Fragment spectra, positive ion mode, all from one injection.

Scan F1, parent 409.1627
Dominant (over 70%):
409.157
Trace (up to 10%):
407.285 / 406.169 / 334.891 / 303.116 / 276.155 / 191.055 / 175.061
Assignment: Composition C22H26NaO6+; not identified further. Another ion of the same compound would help confirm this. tR 4.0 min.

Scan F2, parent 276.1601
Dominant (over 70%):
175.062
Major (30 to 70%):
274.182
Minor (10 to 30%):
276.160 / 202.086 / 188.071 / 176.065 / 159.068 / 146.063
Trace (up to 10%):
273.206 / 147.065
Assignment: Likely formula C16H21NO3 ([M+H]+, ion C16H22NO3+). Likely class: Quinolines and derivatives. tR 4.4 min.
Chance of each structure: 0.14 2-heptyl-1,3-dihydroxyquinolin-4-one, CCCCCCCc1c(O)c(=O)c2ccccc2n1O as [M+H]+ | 0.11 1-hydroxy-2-(7-hydroxyheptyl)quinolin-1-ium-4-ol, OCCCCCCCc1cc(O)c2ccccc2[n+]1O as [M+H]+ | 0.11 3-hydroxy-2-(7-hydroxyheptyl)-1H-quinolin-4-one, OCCCCCCCc1nc2ccccc2c(O)c1O as [M+H]+ (in silico) | 0.64 other
Peak assignments: m/z 188.071 C11H10NO2+ (loss of C5H12O) | m/z 202.086 C12H12NO2+ (loss of C4H10O) | m/z 276.160 precursor

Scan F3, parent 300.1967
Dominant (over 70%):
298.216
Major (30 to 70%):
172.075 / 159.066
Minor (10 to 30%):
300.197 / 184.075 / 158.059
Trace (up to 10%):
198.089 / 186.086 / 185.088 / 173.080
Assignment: Likely calcium adduct ion: CaC18H30N+. tR 4.6 min.

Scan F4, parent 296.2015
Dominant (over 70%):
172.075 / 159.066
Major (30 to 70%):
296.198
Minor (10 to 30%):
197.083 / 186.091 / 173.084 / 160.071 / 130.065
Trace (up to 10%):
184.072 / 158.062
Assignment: Tentative composition C20H26NO+. Likely class: Quinolines and derivatives. tR 4.6 min.
Peak assignments: m/z 130.065 C9H8N+ | m/z 172.075 C11H10NO+ | m/z 186.091 C12H12NO+ | m/z 296.198 precursor

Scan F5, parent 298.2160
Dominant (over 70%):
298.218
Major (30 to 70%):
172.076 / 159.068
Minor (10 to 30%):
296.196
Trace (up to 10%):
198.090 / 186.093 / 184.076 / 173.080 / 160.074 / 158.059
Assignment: Tentatively CCCCCCCCC=CCc1cc(=O)c2ccccc2[nH]1 or a related isomer (C20H27NO, [M+H]+). Likely class: Quinolines and derivatives. tR 4.6 min.
Chance of each structure for C20H27NO [M+H]+: 0.50 CCCCCCCCC=CCc1cc(=O)c2ccccc2[nH]1 | 0.06 2-[(E)-dec-1-enyl]-1-methylquinolin-4-one, CCCCCCCCC=Cc1cc(=O)c2ccccc2n1C | 0.04 2-octyl-1-prop-1-enylquinolin-4-one, CC=Cn1c(CCCCCCCC)cc(=O)c2ccccc21 | 0.40 other
Peak assignments: m/z 158.059 C10H8NO+ | m/z 172.076 C11H10NO+ | m/z 184.076 C12H10NO+ | m/z 186.093 C12H12NO+ | m/z 198.090 C13H12NO+ | m/z 298.218 precursor

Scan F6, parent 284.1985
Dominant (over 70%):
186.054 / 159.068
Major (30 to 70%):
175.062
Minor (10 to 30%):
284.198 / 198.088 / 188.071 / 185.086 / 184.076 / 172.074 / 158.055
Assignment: Likely formula C19H25NO ([M+H]+, ion C19H26NO+). Some main peaks are unassigned, so the spectrum may be mixed. tR 4.7 min.

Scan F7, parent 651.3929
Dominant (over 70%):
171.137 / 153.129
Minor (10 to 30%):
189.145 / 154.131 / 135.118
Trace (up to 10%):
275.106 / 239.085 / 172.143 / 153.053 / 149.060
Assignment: Tentatively Rha-Rha-C10-C10, CCCCCCCC(CC(=O)O)OC(=O)CC(CCCCCCC)OC1OC(C)C(O)C(O)C1OC1OC(C)C(O)C(O)C1O or a related isomer (C32H58O13, [M+H]+). Likely class: Fatty Acyls. tR 4.8 min.
Chance of each structure for C32H58O13 [M+H]+: 0.60 Rha-Rha-C10-C10, CCCCCCCC(CC(=O)O)OC(=O)CC(CCCCCCC)OC1OC(C)C(O)C(O)C1OC1OC(C)C(O)C(O)C1O | 0.12 CCCCCCCC(CC(=O)O)OC(=O)CC(CCCCCCC)OC1OC(C)C(O)C(OC2OC(C)C(O)C(O)C2O)C1O | 0.28 other
Peak assignments: m/z 135.118 C10H15+ | m/z 149.060 C9H9O2+ | m/z 153.053 C8H9O3+ | m/z 153.129 C10H17O+ | m/z 171.137 C10H19O2+ | m/z 239.085 C19H11+ | m/z 275.106 C19H15O2+

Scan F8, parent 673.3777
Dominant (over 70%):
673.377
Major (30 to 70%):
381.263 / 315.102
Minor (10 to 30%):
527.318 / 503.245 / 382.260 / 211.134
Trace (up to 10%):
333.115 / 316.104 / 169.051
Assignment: Tentatively Rha-Rha-C10-C10, CCCCCCCC(CC(=O)O)OC(=O)CC(CCCCCCC)OC1OC(C)C(O)C(O)C1OC1OC(C)C(O)C(O)C1O or a related isomer (C32H58O13, [M+Na]+). Likely class: Fatty Acyls. tR 4.9 min.
Chance of each structure for C32H58O13 [M+Na]+: 0.64 Rha-Rha-C10-C10, CCCCCCCC(CC(=O)O)OC(=O)CC(CCCCCCC)OC1OC(C)C(O)C(O)C1OC1OC(C)C(O)C(O)C1O | 0.06 CCCCCCCC(CC(=O)O)OC(=O)CC(CCCCCCC)OC1OC(C)C(O)C(OC2OC(C)C(O)C(O)C2O)C1O | 0.05 CCCCCCCC(CC(=O)O)OC(=O)CC(CCCCCCC)OC1(OC2OC(C)C(O)C(O)C2O)COC(C)C(O)C1O | 0.04 CCCCCC(C)C(CC(=O)O)OC(=O)CC(OC1OC(C)C(O)C(O)C1OC1OC(C)C(O)C(O)C1O)C(C)CCCCC | 0.21 other
Peak assignments: m/z 169.051 C8H9O4+ | m/z 211.134 C12H19O3+ | m/z 527.318 C26H48NaO9+ | m/z 673.377 precursor

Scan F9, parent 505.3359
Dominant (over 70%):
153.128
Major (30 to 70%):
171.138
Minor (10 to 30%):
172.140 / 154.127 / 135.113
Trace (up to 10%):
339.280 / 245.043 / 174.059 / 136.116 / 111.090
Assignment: Tentatively Rha-C10-C10, CCCCCCCC(CC(=O)O)OC(=O)CC(CCCCCCC)OC1OC(C)C(O)C(O)C1O or a related isomer (C26H48O9, [M+H]+). This scan alone may not settle the call. tR 4.9 min.
Chance of each structure for C26H48O9 [M+H]+: 0.30 Rha-C10-C10, CCCCCCCC(CC(=O)O)OC(=O)CC(CCCCCCC)OC1OC(C)C(O)C(O)C1O | 0.05 CCCCCCCCCCCC(CC(=O)O)OC(=O)CC(CCC)OC1OC(C)C(O)C(O)C1O | 0.65 other
Peak assignments: m/z 153.128 C10H17O+ | m/z 171.138 C10H19O2+

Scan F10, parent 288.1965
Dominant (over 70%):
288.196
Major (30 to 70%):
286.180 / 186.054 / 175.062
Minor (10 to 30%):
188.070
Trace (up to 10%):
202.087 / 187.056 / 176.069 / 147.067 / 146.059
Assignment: Composition C18H26NO2+; not identified further. tR 4.9 min.

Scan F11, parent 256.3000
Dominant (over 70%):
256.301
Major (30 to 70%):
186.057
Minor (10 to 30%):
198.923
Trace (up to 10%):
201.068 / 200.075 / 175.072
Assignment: Tentative composition C17H38N+. tR 5.0 min.

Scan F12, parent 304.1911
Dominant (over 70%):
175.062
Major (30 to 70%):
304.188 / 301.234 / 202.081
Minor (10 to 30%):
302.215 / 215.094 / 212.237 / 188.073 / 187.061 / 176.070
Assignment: Tentative composition C18H26NO3+. tR 5.1 min.

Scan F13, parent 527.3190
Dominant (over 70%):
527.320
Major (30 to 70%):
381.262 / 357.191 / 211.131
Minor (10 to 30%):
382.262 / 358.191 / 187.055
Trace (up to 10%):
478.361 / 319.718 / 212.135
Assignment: Likely Rha-C10-C10, CCCCCCCC(CC(=O)O)OC(=O)CC(CCCCCCC)OC1OC(C)C(O)C(O)C1O or a close isomer (C26H48O9, [M+Na]+). Likely class: Fatty Acyls. tR 5.2 min.
Chance of each structure for C26H48O9 [M+Na]+: 0.79 Rha-C10-C10, CCCCCCCC(CC(=O)O)OC(=O)CC(CCCCCCC)OC1OC(C)C(O)C(O)C1O | 0.21 other
Peak assignments: m/z 381.262 C20H38NaO5+ | m/z 527.320 precursor

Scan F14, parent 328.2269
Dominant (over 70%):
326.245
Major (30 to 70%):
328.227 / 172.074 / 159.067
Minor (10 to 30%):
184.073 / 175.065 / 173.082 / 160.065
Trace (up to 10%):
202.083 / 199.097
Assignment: Likely formula C21H29NO2 ([M+H]+, ion C21H30NO2+). Likely class: Quinolines and derivatives. tR 5.2 min.
Chance of each structure for C21H29NO2 [M+H]+: 0.12 1-hydroxy-3-methyl-2-[(E)-undec-2-enyl]quinolin-4-one, CCCCCCCCC=CCc1c(C)c(=O)c2ccccc2n1O | 0.10 CCCCCCC=CCCCCc1cc(O)c2ccccc2[n+]1[O-] (in silico) | 0.78 other
Peak assignments: m/z 172.074 C11H10NO+ | m/z 328.227 precursor

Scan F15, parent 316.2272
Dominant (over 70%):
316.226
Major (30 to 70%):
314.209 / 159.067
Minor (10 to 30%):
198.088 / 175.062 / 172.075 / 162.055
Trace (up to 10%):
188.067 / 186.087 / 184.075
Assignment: Likely formula C20H29NO2 ([M+H]+, ion C20H30NO2+). tR 5.2 min.

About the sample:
Sample origin: Pseudomonas aeruginosa
Mass spectrometer: microTOF LC
Preparation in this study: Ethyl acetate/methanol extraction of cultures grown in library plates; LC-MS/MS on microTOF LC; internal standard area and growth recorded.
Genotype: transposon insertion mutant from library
Strain: PA14
Extract: ethyl acetate/methanol
Study: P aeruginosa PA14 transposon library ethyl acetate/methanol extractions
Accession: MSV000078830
